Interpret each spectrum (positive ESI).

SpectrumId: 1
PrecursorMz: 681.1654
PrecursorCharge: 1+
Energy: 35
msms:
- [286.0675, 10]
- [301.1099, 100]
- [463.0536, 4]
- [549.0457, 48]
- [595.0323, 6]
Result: Tentative formulas, best first: C41H27F2N2O4S+ (92% of fragment height). Retention time: 2952 s.

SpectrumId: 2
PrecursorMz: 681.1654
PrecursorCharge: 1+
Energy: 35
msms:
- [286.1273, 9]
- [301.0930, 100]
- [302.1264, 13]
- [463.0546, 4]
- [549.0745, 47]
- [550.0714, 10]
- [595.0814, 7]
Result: Tentative formulas, best first: C24H34N4O17P+ (95% of fragment height). Retention time: 2952 s.

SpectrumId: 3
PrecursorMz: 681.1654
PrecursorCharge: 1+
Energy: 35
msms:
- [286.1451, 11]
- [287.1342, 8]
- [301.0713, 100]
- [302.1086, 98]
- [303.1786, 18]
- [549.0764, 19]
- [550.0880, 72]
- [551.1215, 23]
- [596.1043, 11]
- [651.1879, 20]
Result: Tentative composition C30H33O18+. Retention time: 2952 s.
Ranked candidates for C30H32O18 [M+H]+: 0.13 Chrysoeriol 7-O-(6''-malonyl-apiosyl-glucoside), COc1cc(-c2cc(=O)c3c(O)cc(OC4OC(COC(=O)CC(=O)O)C(O)C(O)C4OC4OCC(O)(CO)C4O)cc3o2)ccc1O | 0.87 not listed
Peaks: m/z 302.1086 C24H14+• | m/z 301.0713 C16H13O6+ | m/z 287.1342 C10H23O9+

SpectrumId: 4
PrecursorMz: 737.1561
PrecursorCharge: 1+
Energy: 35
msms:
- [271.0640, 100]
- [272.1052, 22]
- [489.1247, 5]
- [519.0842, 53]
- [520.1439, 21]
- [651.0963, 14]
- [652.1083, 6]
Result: Tentative formulas, best first: C33H29N4O16+ (90% of fragment height). Retention time: 2984 s.

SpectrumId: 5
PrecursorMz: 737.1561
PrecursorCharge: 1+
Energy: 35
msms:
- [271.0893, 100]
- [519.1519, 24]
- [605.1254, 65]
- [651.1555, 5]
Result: Tentative formulas, best first: C24H39N2O20P2+ (97% of fragment height). Retention time: 3011 s.

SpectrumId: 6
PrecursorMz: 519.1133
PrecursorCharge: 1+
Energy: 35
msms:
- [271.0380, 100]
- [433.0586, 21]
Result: [M+H]+ of C24H22O13; a weak lead is Malonylgenistin, O=C(O)CC(=O)OCC1OC(Oc2cc(O)c3c(=O)c(-c4ccc(O)cc4)coc3c2)C(O)C(O)C1O or something close to it. A better scan would help confirm this. Retention time: 3012 s.
Ranked candidates: 0.09 Malonylgenistin, O=C(O)CC(=O)OCC1OC(Oc2cc(O)c3c(=O)c(-c4ccc(O)cc4)coc3c2)C(O)C(O)C1O as [M+H]+ | 0.04 Pelargonidin 3-O-(6-O-malonyl-glucoside), O=C(O)CC(=O)OCC1OC(Oc2cc3c(O)cc(O)cc3[o+]c2-c2ccc(O)cc2)C(O)C(O)C1O as [M]+ | 0.87 not listed

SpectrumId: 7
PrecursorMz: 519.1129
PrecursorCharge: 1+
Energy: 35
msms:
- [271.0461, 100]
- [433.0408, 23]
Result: [M+H]+ of C24H22O13; a weak lead is Malonylgenistin, O=C(O)CC(=O)OCC1OC(Oc2cc(O)c3c(=O)c(-c4ccc(O)cc4)coc3c2)C(O)C(O)C1O or something close to it. A better scan would help confirm this. Retention time: 3015 s.
Ranked candidates: 0.09 Malonylgenistin, O=C(O)CC(=O)OCC1OC(Oc2cc(O)c3c(=O)c(-c4ccc(O)cc4)coc3c2)C(O)C(O)C1O as [M+H]+ | 0.04 Pelargonidin 3-O-(6-O-malonyl-glucoside), O=C(O)CC(=O)OCC1OC(Oc2cc3c(O)cc(O)cc3[o+]c2-c2ccc(O)cc2)C(O)C(O)C1O as [M]+ | 0.87 not listed
Peaks: m/z 433.0408 C19H13O12+ loss of C5H10O | m/z 271.0461 C11H11O8+

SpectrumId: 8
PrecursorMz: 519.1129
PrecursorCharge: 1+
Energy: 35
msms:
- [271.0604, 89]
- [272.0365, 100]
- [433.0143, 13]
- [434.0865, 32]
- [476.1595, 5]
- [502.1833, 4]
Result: [M+H]+ of C24H22O13; a weak lead is Malonylgenistin, O=C(O)CC(=O)OCC1OC(Oc2cc(O)c3c(=O)c(-c4ccc(O)cc4)coc3c2)C(O)C(O)C1O or something close to it. A better scan would help confirm this. Retention time: 3016 s.
Ranked candidates: 0.09 Malonylgenistin, O=C(O)CC(=O)OCC1OC(Oc2cc(O)c3c(=O)c(-c4ccc(O)cc4)coc3c2)C(O)C(O)C1O as [M+H]+ | 0.04 Pelargonidin 3-O-(6-O-malonyl-glucoside), O=C(O)CC(=O)OCC1OC(Oc2cc3c(O)cc(O)cc3[o+]c2-c2ccc(O)cc2)C(O)C(O)C1O as [M]+ | 0.87 not listed
Peaks: m/z 271.0604 C15H11O5+

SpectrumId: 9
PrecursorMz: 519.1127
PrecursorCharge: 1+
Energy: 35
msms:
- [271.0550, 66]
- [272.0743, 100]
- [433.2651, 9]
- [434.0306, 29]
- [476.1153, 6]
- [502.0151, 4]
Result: Tentative composition C24H23O13+. Retention time: 3020 s.

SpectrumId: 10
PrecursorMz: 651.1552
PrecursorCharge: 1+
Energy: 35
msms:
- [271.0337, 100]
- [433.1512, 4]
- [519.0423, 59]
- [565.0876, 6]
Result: Ion formula C29H31O17+; adduct and structure open. A better scan would help confirm this. Some main peaks are unassigned, so the spectrum may be mixed. Retention time: 3020 s.

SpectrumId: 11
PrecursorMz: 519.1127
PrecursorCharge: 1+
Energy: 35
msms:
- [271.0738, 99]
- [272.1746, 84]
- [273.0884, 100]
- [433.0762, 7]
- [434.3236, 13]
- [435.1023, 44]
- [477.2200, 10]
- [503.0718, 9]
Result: Ion formula C24H23O13+; adduct and structure open. A better scan would help confirm this. Retention time: 3021 s.

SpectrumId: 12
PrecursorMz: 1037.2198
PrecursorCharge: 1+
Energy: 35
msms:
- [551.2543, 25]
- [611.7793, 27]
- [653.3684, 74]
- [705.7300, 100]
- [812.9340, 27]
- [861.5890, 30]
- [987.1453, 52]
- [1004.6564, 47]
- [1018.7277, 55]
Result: Ion formula C48H45O26+; adduct and structure open. This ion alone may not settle the call. Some main peaks are unassigned, so the spectrum may be mixed. Retention time: 3024 s.

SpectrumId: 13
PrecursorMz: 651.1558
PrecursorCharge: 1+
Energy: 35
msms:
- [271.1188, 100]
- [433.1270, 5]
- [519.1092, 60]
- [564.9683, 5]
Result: Ion formula C29H31O17+; adduct and structure open. A better scan would help confirm this. Retention time: 3025 s.
Peaks: m/z 433.1270 C25H21O7+ | m/z 271.1188 C13H19O6+

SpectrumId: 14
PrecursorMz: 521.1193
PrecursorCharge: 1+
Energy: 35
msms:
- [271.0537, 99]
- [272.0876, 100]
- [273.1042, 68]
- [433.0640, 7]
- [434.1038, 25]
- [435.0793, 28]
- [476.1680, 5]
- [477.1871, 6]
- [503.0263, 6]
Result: Tentative composition C24H23O13+. What was isolated is the M+2 isotope of that ion. Retention time: 3025 s.

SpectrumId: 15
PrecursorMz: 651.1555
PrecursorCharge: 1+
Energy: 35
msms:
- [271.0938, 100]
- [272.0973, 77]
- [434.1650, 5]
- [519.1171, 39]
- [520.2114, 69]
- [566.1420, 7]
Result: Ion formula C29H31O17+; adduct and structure open. A better scan would help confirm this. Some main peaks are unassigned, so the spectrum may be mixed. Retention time: 3033 s.

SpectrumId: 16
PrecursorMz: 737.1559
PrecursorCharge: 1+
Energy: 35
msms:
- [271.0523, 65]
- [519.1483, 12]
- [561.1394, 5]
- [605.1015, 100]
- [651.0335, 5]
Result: Tentative formulas, best first: C35H39BrNaO11+ (84% of fragment height). Retention time: 3035 s.

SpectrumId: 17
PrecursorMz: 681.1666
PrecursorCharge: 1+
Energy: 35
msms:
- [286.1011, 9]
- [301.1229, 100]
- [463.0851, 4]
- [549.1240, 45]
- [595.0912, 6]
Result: Tentative composition C30H33O18+. Retention time: 3041 s.
Peaks: m/z 595.0912 C25H23O17+ loss of C5H10O | m/z 549.1240 C25H25O14+ loss of C5H8O4 | m/z 463.0851 C21H19O12+ | m/z 301.1229 C21H17O2+

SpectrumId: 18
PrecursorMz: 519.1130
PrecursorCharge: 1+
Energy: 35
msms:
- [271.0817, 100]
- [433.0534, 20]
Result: Tentative composition C24H23O13+. A better scan would help confirm this. Retention time: 3044 s.
Ranked candidates: 0.14 Pelargonidin 3-O-(6-O-malonyl-glucoside), O=C(O)CC(=O)OCC1OC(Oc2cc3c(O)cc(O)cc3[o+]c2-c2ccc(O)cc2)C(O)C(O)C1O as [M]+ | 0.09 Malonylgenistin, O=C(O)CC(=O)OCC1OC(Oc2cc(O)c3c(=O)c(-c4ccc(O)cc4)coc3c2)C(O)C(O)C1O as [M+H]+ | 0.03 O=C(O)CC(=O)OCC1OC(Oc2cc(O)c3c(=O)cc(-c4ccc(O)cc4)oc3c2)C(O)C(O)C1O as [M+H]+ | 0.74 not listed
Peaks: m/z 271.0817 C12H15O7+

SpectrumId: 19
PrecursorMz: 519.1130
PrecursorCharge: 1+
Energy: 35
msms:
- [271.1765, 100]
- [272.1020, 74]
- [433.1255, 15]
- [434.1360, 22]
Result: Tentative composition C24H23O13+. A better scan would help confirm this. Some main peaks are unassigned, so the spectrum may be mixed. Retention time: 3045 s.

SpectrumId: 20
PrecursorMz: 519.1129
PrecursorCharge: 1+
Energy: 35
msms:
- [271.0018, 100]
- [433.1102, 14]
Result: Tentative composition C24H23O13+. A better scan would help confirm this. Retention time: 3048 s.
Ranked candidates: 0.14 Pelargonidin 3-O-(6-O-malonyl-glucoside), O=C(O)CC(=O)OCC1OC(Oc2cc3c(O)cc(O)cc3[o+]c2-c2ccc(O)cc2)C(O)C(O)C1O as [M]+ | 0.09 Malonylgenistin, O=C(O)CC(=O)OCC1OC(Oc2cc(O)c3c(=O)c(-c4ccc(O)cc4)coc3c2)C(O)C(O)C1O as [M+H]+ | 0.03 O=C(O)CC(=O)OCC1OC(Oc2cc(O)c3c(=O)cc(-c4ccc(O)cc4)oc3c2)C(O)C(O)C1O as [M+H]+ | 0.74 not listed

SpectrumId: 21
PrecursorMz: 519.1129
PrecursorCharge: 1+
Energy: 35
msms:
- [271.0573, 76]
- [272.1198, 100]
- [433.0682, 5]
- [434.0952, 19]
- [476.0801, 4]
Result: Tentative composition C24H23O13+. A better scan would help confirm this. Retention time: 3049 s.
Ranked candidates: 0.14 Pelargonidin 3-O-(6-O-malonyl-glucoside), O=C(O)CC(=O)OCC1OC(Oc2cc3c(O)cc(O)cc3[o+]c2-c2ccc(O)cc2)C(O)C(O)C1O as [M]+ | 0.09 Malonylgenistin, O=C(O)CC(=O)OCC1OC(Oc2cc(O)c3c(=O)c(-c4ccc(O)cc4)coc3c2)C(O)C(O)C1O as [M+H]+ | 0.03 O=C(O)CC(=O)OCC1OC(Oc2cc(O)c3c(=O)cc(-c4ccc(O)cc4)oc3c2)C(O)C(O)C1O as [M+H]+ | 0.74 not listed
Peaks: m/z 272.1198 C20H16O+•

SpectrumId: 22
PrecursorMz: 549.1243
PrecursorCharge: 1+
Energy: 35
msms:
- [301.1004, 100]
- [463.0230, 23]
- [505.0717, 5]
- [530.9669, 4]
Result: Tentative composition C25H25O14+. A better scan would help confirm this. Retention time: 3049 s.
Ranked candidates: 0.08 Peonidin 3-(6''-malonyl-glucoside), COc1cc(-c2[o+]c3cc(O)cc(O)c3cc2OC2OC(COC(=O)CC(=O)O)C(O)C(O)C2O)ccc1O as [M]+ | 0.04 COc1c(OC2OC(COC(=O)CC(=O)O)C(O)C(O)C2O)cc2oc(-c3ccc(O)cc3)cc(=O)c2c1O as [M+H]+ | 0.04 Luteolin 4'-methyl ether 7-(6''-malonylglucoside), COc1ccc(-c2cc(=O)c3c(O)cc(OC4OC(COC(=O)CC(=O)O)C(O)C(O)C4O)cc3o2)cc1O as [M+H]+ | 0.04 Chrysoeriol 7-O-(6''-malonyl-glucoside), COc1cc(-c2cc(=O)c3c(O)cc(OC4OC(COC(=O)CC(=O)O)C(O)C(O)C4O)cc3o2)ccc1O as [M+H]+ | 0.80 not listed
Peaks: m/z 301.1004 C24H13+

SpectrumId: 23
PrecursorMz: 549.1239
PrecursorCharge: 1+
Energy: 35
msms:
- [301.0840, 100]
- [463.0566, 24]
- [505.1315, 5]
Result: Tentative composition C25H25O14+. A better scan would help confirm this. Retention time: 3053 s.

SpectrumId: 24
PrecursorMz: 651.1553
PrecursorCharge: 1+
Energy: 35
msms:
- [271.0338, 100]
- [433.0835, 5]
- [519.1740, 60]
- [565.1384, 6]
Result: Tentative formulas, best first: C21H37N2O17P2+ (100% of fragment height). Retention time: 3053 s.

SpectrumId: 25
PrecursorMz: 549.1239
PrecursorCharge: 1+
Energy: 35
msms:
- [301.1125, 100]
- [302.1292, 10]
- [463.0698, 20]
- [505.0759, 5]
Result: Tentative composition C25H25O14+. A better scan would help confirm this. Retention time: 3054 s.

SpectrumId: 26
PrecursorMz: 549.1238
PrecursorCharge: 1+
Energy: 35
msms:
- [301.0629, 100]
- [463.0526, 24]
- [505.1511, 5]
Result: Tentative composition C25H25O14+. A better scan would help confirm this. Retention time: 3057 s.

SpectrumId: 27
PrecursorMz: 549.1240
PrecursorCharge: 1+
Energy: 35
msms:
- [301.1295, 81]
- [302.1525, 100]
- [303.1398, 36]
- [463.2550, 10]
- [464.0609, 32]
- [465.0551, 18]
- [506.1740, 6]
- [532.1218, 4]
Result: Tentative composition C25H25O14+. A better scan would help confirm this. Retention time: 3062 s.

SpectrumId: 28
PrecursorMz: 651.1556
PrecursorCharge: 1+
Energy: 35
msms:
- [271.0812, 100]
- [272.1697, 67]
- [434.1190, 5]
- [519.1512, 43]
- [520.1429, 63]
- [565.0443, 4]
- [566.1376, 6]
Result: Tentative formulas, best first: C21H37N2O17P2+ (94% of fragment height). Retention time: 3063 s.

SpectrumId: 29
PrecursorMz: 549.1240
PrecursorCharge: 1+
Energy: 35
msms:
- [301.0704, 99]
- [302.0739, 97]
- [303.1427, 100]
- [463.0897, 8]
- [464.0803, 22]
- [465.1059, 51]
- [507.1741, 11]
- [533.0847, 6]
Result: Tentative composition C25H25O14+. Retention time: 3067 s.
Ranked candidates for C25H24O14 [M+H]+: 0.16 COc1c(OC2OC(COC(=O)CC(=O)O)C(O)C(O)C2O)cc2oc(-c3ccc(O)cc3)cc(=O)c2c1O | 0.07 COc1c(OC2OC(COC(=O)CC(=O)O)C(O)C(O)C2O)cc2occ(-c3ccc(O)cc3)c(=O)c2c1O | 0.77 not listed
Peaks: m/z 301.0704 C16H13O6+

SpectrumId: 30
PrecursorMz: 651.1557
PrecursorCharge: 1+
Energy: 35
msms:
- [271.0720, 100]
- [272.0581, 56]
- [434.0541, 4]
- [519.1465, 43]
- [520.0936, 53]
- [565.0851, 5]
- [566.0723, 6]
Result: Tentative formulas, best first: C21H37N2O17P2+ (97% of fragment height). Retention time: 3072 s.

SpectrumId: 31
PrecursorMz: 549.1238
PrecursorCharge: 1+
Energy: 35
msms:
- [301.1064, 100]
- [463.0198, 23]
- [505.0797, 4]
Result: Tentative formulas, best first: C25H25O14+ (50% of fragment height). Top candidate: [M+H]+ of C25H24O14. Retention time: 3081 s.

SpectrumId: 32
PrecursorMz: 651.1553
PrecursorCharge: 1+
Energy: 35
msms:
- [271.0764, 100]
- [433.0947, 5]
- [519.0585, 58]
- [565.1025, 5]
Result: Tentative composition C29H31O17+. A better scan would help confirm this. Retention time: 3081 s.
Ranked candidates: 0.11 O=C(O)CC(=O)OCC1OC(Oc2cc3c(O)cc(O)cc3[o+]c2-c2ccc(O)cc2)C(OC2OCC(O)C(O)C2O)C(O)C1O as [M]+ | 0.04 Malonylapiin, O=C(O)CC(=O)OCC1OC(Oc2cc(O)c3c(=O)cc(-c4ccc(O)cc4)oc3c2)C(OC2OCC(O)(CO)C2O)C(O)C1O as [M+H]+ | 0.85 not listed
Peaks: m/z 271.0764 C19H11O2+

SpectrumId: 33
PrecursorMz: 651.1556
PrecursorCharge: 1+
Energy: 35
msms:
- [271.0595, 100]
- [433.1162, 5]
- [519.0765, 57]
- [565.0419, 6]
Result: Tentative composition C29H31O17+. Retention time: 3085 s.
Peaks: m/z 519.0765 C23H19O14+ loss of C6H12O3 | m/z 271.0595 C15H11O5+

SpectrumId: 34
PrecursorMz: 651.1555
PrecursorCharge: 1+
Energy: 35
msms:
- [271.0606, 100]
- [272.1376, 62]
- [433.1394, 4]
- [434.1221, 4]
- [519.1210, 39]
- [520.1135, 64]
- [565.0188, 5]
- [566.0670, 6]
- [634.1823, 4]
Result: Tentative composition C29H31O17+. A better scan would help confirm this. Some main peaks are unassigned, so the spectrum may be mixed. Retention time: 3095 s.

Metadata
Listed for the study as a whole: Petroselinum crispum, blank sample
MS platform: LTQ-FT (Thermo Fisher Scientific)
Sample metadata: tissue: shoot; treatment: greenhouse grown, 15N labeled; cultivar: Paramount; organism: Petroselinum crispum
Study: LC-MS analysis of parsley
Repository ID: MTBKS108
